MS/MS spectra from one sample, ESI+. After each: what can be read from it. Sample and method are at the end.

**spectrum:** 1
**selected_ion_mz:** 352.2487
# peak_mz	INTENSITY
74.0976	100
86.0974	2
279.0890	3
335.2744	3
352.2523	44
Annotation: The ion is C20H34NO4+. This scan alone may not settle the call. tR 9.0 min.

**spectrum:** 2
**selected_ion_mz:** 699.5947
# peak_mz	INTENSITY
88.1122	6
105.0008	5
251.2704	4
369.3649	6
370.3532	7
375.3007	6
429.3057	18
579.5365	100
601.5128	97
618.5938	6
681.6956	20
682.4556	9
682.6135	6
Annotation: Reads as inorganic or metal-containing ion. tR 9.0 min.

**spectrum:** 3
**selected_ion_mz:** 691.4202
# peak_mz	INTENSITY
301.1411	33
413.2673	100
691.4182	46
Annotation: Tentative composition C40H60NaO8+. This scan alone may not settle the call. tR 9.0 min.
Annotated peaks: 301.1411 C16H22NaO4+; 691.4182 precursor

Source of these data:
Organism: Homo sapiens
Method: reversed-phase LC-MS QTOF positive mode
Clinical group: Pre-diabetic
Neuropathy: no neuropathy
Material: plasma
Dataset: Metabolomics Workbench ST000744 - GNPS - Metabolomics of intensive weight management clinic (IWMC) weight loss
